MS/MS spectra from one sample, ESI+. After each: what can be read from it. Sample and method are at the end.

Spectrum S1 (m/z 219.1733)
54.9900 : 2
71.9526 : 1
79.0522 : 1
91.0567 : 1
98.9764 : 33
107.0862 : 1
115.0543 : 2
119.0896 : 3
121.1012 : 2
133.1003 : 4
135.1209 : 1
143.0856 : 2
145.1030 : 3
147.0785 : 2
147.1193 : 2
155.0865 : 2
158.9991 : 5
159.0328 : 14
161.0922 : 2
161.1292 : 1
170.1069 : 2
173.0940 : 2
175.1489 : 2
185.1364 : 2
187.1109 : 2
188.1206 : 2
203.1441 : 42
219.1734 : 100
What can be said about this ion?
Ion formula probably C15H23O+. A better scan would help confirm this. RT 5.6 min.

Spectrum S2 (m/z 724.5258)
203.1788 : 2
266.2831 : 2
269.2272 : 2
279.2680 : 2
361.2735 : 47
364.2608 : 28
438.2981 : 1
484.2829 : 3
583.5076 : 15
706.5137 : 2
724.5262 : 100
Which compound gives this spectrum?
A weak lead: PE O-36:5, C41H74NO7P, [M+H]+. RT 6.6 min.
Peak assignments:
- m/z 203.1788 C15H23+
- m/z 266.2831 C18H36N+
- m/z 361.2735 C23H37O3+
- m/z 364.2608 C18H39NO4P+
- m/z 484.2829 C25H43NO6P+
- m/z 583.5076 C39H67O3+
- m/z 706.5137 C41H73NO6P+ (loss of H2O)
- m/z 724.5262 C41H75NO7P+ precursor

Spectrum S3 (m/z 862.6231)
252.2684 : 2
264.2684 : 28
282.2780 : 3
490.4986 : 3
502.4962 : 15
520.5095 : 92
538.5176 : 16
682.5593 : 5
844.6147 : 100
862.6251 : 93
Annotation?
A weak lead: Hex2Cer 34:1;O2, C46H87NO13, [M+H]+. RT 5.8 min.
Peak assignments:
- m/z 264.2684 C18H34N+
- m/z 502.4962 C34H64NO+
- m/z 520.5095 C34H66NO2+
- m/z 538.5176 C34H68NO3+
- m/z 682.5593 C40H76NO7+
- m/z 844.6147 C46H86NO12+ (loss of H2O)
- m/z 862.6251 C46H88NO13+ precursor

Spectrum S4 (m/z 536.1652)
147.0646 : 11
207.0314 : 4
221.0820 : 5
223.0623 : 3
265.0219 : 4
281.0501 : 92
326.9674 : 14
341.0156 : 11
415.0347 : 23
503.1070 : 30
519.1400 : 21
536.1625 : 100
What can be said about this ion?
Reads as siloxane background ion. RT 6.9 min.

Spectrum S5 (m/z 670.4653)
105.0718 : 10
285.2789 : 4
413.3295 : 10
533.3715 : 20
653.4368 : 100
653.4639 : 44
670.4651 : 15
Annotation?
Ion formula probably C40H64NO7+. A better scan would help confirm this. RT 5.8 min.
Peak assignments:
- m/z 285.2789 C18H37O2+
- m/z 533.3715 C31H51NO6+•
- m/z 653.4368 C40H61O7+ (loss of NH3)
- m/z 653.4639 C40H63NO6+•
- m/z 670.4651 C40H64NO7+ precursor

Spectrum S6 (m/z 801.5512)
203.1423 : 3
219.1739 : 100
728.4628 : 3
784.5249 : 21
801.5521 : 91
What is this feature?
Tentatively Irganox 3114, CC(C)(C)c1cc(Cn2c(=O)n(Cc3cc(C(C)(C)C)c(O)c(C(C)(C)C)c3)c(=O)n(Cc3cc(C(C)(C)C)c(O)c(C(C)(C)C)c3)c2=O)cc(C(C)(C)C)c1O (C48H69N3O6, [M+NH4]+). Class: Benzene and substituted derivatives. RT 5.6 min.
Chance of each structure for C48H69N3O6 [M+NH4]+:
- 65% Irganox 3114, CC(C)(C)c1cc(Cn2c(=O)n(Cc3cc(C(C)(C)C)c(O)c(C(C)(C)C)c3)c(=O)n(Cc3cc(C(C)(C)C)c(O)c(C(C)(C)C)c3)c2=O)cc(C(C)(C)C)c1O
- 35% none of these
Peak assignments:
- m/z 219.1739 C15H23O+
- m/z 784.5249 C48H70N3O6+ (loss of NH3)
- m/z 801.5521 C48H73N4O6+ precursor

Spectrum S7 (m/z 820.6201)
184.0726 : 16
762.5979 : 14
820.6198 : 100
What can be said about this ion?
Likely formula C48H86NO7P ([M+H]+, ion C48H87NO7P+). Class: Glycerophospholipids. RT 7.2 min.
Peak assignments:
- m/z 184.0726 C5H15NO4P+
- m/z 762.5979 C46H83O6P+•
- m/z 820.6198 C48H87NO7P+ precursor

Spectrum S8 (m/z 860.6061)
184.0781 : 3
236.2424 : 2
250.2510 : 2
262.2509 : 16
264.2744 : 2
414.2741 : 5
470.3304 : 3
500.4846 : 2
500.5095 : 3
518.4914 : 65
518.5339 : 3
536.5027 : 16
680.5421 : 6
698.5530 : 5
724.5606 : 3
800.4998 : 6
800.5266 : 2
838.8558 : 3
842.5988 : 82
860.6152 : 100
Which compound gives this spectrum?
A weak lead: Hex2Cer 34:2;O2, C46H85NO13, [M+H]+. RT 5.3 min.
Peak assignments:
- m/z 518.4914 C34H64NO2+
- m/z 536.5027 C34H66NO3+
- m/z 698.5530 C40H76NO8+
- m/z 842.5988 C46H84NO12+ (loss of H2O)
- m/z 860.6152 C46H86NO13+ precursor

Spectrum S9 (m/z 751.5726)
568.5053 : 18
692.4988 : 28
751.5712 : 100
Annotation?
Lipid SM 36:2;O2 (C41H81N2O6P, [M+Na]+); chains and positions are not fixed. RT 6.1 min.
Peak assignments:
- m/z 692.4988 C38H72NNaO6P+ (loss of C3H9N)
- m/z 751.5712 C41H81N2NaO6P+ precursor

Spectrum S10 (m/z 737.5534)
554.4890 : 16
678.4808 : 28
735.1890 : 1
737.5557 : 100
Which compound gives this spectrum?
Likely formula C40H79N2O6P ([M+Na]+, ion C40H79N2NaO6P+). RT 5.7 min.
Peak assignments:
- m/z 678.4808 C37H70NNaO6P+ (loss of C3H9N)
- m/z 737.5557 C40H79N2NaO6P+ precursor

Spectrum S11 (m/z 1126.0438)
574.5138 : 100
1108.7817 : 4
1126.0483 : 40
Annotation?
The ion is C70H138N2NaO6+. This ion alone may not settle the call. Much of the strong signal is not assigned to this ion. RT 7.2 min.

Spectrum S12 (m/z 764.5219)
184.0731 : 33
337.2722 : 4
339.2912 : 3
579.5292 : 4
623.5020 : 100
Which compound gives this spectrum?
The ion is C43H75NO8P+. RT 6.1 min.

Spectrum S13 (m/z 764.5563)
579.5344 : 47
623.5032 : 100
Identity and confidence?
Ion formula probably C44H79NO7P+. A better scan would help confirm this. RT 6.2 min.
Peak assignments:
- m/z 579.5344 C37H71O4+

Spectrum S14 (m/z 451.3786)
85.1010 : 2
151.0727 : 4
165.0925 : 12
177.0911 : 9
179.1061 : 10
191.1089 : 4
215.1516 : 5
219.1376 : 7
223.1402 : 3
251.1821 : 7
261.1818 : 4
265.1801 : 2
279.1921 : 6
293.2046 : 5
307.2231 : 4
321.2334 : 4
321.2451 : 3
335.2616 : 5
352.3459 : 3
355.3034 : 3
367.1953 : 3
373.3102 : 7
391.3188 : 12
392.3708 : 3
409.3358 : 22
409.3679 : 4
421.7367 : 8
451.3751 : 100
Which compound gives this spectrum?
Ion formula probably C28H51O4+. RT 5.6 min.

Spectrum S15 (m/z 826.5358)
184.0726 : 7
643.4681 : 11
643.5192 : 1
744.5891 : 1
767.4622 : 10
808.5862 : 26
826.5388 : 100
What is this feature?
The ion is C46H78NNaO8P+. Class: Glycerophospholipids. RT 5.5 min.
Peak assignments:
- m/z 767.4622 C43H69NaO8P+ (loss of C3H9N)
- m/z 826.5388 C46H78NNaO8P+ precursor

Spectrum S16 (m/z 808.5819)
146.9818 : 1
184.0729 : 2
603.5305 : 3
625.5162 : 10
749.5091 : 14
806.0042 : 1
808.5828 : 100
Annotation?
Ion formula probably C44H84NNaO8P+. Class: Glycerophospholipids. RT 7.1 min.
Peak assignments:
- m/z 146.9818 C2H5NaO4P+
- m/z 749.5091 C41H75NaO8P+ (loss of C3H9N)
- m/z 808.5828 C44H84NNaO8P+ precursor

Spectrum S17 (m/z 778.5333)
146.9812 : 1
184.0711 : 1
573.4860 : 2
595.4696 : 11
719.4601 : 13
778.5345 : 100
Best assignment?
Ion formula probably C42H78NNaO8P+. Class: Glycerophospholipids. RT 5.8 min.
Peak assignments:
- m/z 146.9812 C2H5NaO4P+
- m/z 719.4601 C39H69NaO8P+ (loss of C3H9N)
- m/z 778.5345 C42H78NNaO8P+ precursor

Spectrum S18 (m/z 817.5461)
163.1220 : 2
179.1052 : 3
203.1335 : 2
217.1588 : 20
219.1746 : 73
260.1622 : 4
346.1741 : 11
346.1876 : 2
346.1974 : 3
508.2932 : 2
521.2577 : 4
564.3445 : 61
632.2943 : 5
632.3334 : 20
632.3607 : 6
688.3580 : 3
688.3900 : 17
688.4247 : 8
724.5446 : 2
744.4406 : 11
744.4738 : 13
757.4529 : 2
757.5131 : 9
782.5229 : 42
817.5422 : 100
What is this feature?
Ion formula probably C48H73N4O7+. Class: Benzene and substituted derivatives. A better scan would help confirm this. RT 5.3 min.
Peak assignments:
- m/z 217.1588 C15H21O+
- m/z 219.1746 C15H23O+
- m/z 346.1974 C15H28N3O6+
- m/z 564.3445 C33H46N3O5+
- m/z 632.3334 C36H46N3O7+
- m/z 632.3607 C38H50NO7+
- m/z 744.4738 C45H64N2O7+•
- m/z 757.5131 C47H69N2O6+ (loss of CH4N2O)
- m/z 817.5422 C48H73N4O7+ precursor

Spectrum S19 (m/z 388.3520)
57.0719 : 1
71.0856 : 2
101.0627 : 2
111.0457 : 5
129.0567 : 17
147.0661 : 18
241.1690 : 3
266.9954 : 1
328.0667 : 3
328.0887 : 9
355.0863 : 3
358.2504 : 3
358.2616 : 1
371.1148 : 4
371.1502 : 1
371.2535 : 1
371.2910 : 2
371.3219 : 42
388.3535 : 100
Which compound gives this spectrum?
Ion formula probably C24H47NNaO+. This ion alone may not settle the call. RT 5.4 min.

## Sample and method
Organism or sample type: Homo sapiens
Run details: material: plasma
Title: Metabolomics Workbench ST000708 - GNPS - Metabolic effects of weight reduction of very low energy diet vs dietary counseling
